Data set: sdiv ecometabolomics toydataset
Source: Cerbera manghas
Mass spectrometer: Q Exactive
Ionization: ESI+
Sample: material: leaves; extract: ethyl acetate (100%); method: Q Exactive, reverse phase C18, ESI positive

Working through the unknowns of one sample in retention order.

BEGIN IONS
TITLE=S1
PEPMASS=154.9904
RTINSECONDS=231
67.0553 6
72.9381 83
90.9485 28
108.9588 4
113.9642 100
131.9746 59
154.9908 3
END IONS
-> Reads as inorganic or metal-containing ion.

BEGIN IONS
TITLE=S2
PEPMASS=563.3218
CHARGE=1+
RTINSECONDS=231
54.0297 5
55.0552 9 C4H7+
75.0448 8 C3H7O2+
83.0500 50 C5H7O+
85.0656 32 C5H9O+
111.0445 24 C6H7O2+
115.0758 10 C6H11O2+
121.1017 9
125.0606 7 C7H9O2+
135.1168 12
143.0705 100 C7H11O3+
189.0767 21 C8H13O5+
243.1414 6
293.2274 10 C22H29+
333.7794 5
339.2318 41 C23H31O2+
357.2427 13 C23H33O3+
375.2529 10 C23H35O4+
377.6655 9
377.7066 11
377.7467 12
414.4813 6
475.7810 6
527.2970 7
563.3209 9 C31H47O9+ (precursor)
END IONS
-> Ion formula probably C31H47O9+.

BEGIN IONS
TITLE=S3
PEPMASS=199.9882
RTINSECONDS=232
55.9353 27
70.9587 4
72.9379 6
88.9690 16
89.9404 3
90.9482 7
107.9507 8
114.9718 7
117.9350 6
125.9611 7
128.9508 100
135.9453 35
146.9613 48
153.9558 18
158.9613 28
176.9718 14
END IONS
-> Reads as inorganic or metal-containing ion.

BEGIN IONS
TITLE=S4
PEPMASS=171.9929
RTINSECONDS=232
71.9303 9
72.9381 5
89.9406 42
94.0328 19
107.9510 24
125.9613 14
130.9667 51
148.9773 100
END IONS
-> Reads as inorganic or metal-containing ion.

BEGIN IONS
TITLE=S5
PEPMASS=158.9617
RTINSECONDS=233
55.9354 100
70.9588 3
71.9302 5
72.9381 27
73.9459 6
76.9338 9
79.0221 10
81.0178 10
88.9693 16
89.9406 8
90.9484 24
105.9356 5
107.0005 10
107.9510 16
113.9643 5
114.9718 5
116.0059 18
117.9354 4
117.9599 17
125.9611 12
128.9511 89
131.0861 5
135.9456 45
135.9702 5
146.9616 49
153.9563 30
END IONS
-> Reads as inorganic or metal-containing ion.

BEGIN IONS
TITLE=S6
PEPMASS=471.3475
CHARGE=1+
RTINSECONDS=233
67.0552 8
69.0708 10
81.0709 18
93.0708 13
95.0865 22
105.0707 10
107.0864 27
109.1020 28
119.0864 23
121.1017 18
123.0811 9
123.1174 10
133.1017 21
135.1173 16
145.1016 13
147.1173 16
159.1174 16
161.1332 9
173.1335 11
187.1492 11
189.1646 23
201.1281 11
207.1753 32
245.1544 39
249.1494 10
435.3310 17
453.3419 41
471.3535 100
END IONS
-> Small ions: 173.1335 C13H17+, 161.1332 C12H17+, 159.1174 C12H15+, 123.1174 C9H15+, 119.0864 C9H11+, 109.1020 C8H13+, 107.0864 C8H11+, 105.0707 C8H9+, 95.0865 C7H11+, 93.0708 C7H9+, 81.0709 C6H9+, 69.0708 C5H9+, 67.0552 C5H7+.

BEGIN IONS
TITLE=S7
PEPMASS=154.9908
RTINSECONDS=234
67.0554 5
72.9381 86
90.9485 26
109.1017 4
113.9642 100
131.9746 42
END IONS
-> Reads as inorganic or metal-containing ion.

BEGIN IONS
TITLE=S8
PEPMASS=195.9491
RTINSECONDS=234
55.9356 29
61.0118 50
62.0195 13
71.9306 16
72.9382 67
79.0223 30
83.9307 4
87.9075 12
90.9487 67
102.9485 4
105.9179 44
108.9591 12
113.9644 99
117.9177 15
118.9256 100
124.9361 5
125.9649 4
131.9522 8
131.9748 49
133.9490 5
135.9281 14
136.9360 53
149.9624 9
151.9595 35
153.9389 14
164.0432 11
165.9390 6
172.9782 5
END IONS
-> Reads as inorganic or metal-containing ion.

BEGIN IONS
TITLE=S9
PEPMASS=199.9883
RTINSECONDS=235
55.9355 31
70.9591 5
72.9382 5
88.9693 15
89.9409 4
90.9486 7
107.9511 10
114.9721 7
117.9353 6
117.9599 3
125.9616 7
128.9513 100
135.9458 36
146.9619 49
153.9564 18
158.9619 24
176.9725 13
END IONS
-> Reads as inorganic or metal-containing ion.

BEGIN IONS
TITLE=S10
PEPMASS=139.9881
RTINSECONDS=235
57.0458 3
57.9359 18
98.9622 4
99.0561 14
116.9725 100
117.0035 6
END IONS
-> Reads as inorganic or metal-containing ion. This scan alone may not settle the call.

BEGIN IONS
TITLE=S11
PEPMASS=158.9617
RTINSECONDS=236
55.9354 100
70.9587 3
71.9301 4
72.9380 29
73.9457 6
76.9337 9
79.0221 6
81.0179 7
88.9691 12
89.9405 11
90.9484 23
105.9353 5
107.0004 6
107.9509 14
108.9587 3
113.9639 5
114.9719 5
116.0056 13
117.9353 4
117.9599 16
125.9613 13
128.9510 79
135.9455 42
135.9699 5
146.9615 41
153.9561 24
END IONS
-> Reads as inorganic or metal-containing ion.

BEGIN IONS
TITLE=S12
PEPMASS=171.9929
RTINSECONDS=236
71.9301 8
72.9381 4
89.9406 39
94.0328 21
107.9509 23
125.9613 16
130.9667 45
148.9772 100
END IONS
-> Reads as inorganic or metal-containing ion.

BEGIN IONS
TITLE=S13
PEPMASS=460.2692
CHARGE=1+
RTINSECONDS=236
69.0345 4
107.0861 8 C8H11+
119.0859 100 C9H11+
135.0807 24 C9H11O+
281.1390 4
415.2123 17 C24H31O6+ loss of C2H7N
460.2694 6 C26H38NO6+ (precursor)
END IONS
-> Ion formula probably C26H38NO6+. This scan alone may not settle the call.

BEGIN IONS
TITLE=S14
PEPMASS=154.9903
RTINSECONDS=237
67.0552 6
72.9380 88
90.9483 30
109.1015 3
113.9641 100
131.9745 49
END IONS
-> Reads as inorganic or metal-containing ion.

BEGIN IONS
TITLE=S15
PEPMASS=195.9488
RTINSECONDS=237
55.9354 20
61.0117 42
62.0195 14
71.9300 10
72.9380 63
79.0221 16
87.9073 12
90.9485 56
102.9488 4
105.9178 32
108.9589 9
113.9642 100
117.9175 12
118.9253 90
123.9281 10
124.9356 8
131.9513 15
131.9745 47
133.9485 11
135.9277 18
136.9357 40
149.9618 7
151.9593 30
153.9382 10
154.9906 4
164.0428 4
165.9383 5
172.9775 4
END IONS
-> Reads as inorganic or metal-containing ion.
